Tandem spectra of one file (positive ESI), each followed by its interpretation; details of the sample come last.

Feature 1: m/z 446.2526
peak 133.0646 I=1.00 = C9H9O+
peak 410.3048 I=0.42
peak 91.0541 I=0.28 = C7H7+
peak 281.1375 I=0.16 = C15H21O5+ (C10H15NO lost)
peak 318.2422 I=0.14 = C20H32NO2+ (C5H4O4 lost)
peak 119.0853 I=0.09 = C9H11+
peak 113.0595 I=0.08 = C6H9O2+
peak 116.1068 I=0.08
peak 245.0623 I=0.06
peak 287.1092 I=0.05
peak 131.0702 I=0.04 = C6H11O3+
peak 340.2260 I=0.04 = C22H30NO2+ (C3H6O4 lost)
peak 263.1271 I=0.04
peak 354.2492 I=0.04
peak 248.1643 I=0.03
peak 262.1795 I=0.03
peak 135.0802 I=0.03
peak 151.0753 I=0.02
Annotation: C25H36NO6+; most likely C25H32O6 as [M+NH4]+. No structure assigned. Likely class: Benzene and substituted derivatives. A better scan would help confirm this. (p = 0.93). Eluted at 298 s.
Candidates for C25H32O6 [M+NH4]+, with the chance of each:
- C=C(C)C(=O)OCC(O)COc1ccc(C(C)(C)c2ccc(OCC(C)O)cc2)cc1 (in silico), p=14%
- C=C(C)C(=O)OCC(O)COc1ccc(C(C)(C)c2ccc(OCOCC)cc2)cc1, p=4%
- CC=CC(=O)OCC(O)COc1ccc(C(C)(C)c2ccc(OCC(C)O)cc2)cc1 (in silico), p=3%
- not listed, p=79%

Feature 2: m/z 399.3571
peak 296.2940 I=1.00 = C19H38NO+ (C4H9NO2 lost)
peak 85.0284 I=0.23 = C4H5O2+
peak 119.0853 I=0.16 = C9H11+
peak 86.0318 I=0.07
peak 358.1511 I=0.05
peak 371.0243 I=0.02
Annotation: [M+H]+ of C23H46N2O3; a weak lead is pendecamaine, CCCCCCCCCCCCCCCC(=O)NCCC[N+](C)(C)CC(=O)[O-] or something close to it. (p = 0.69). Eluted at 301 s.
Candidates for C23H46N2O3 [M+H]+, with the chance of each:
- pendecamaine, CCCCCCCCCCCCCCCC(=O)NCCC[N+](C)(C)CC(=O)[O-], p=69%
- not listed, p=31%

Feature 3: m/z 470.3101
peak 175.0962 I=1.00 = C8H15O4+
peak 323.1480 I=0.57
peak 379.2108 I=0.35
peak 267.1221 I=0.32 = C14H19O5+
peak 219.1742 I=0.20 = C15H23O+
peak 323.1850 I=0.19 = C18H27O5+ (C7H17NO2 lost)
peak 163.1114 I=0.15 = C11H15O+
peak 83.0491 I=0.12 = C5H7O+
peak 341.1589 I=0.12 = C17H25O7+ (C8H19N lost)
peak 107.0489 I=0.10 = C7H7O+
peak 149.0595 I=0.09 = C9H9O2+
peak 101.0595 I=0.04 = C5H9O2+
peak 127.0751 I=0.03
peak 397.2216 I=0.02
peak 435.2716 I=0.02
peak 205.1225 I=0.02
Annotation: C25H44NO7+; most likely C25H40O7 as [M+NH4]+. No structure assigned. (p = 0.84). Eluted at 299 s.
Candidates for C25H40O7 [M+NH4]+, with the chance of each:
- CCC(=O)OCC(CO)(CO)COC(=O)CCc1cc(C(C)(C)C)c(O)c(C(C)(C)C)c1 (in silico), p=20%
- not listed, p=80%

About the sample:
Organism: Homo sapiens
Acquired on: Q Exactive
Preparation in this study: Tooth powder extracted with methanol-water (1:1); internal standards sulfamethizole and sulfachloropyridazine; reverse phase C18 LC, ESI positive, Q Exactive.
Clinical group: no disease reported
Material: tooth powder
Method: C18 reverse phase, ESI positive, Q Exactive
Extract: methanol-water (1:1)
Dataset: phase2 1000 teeth
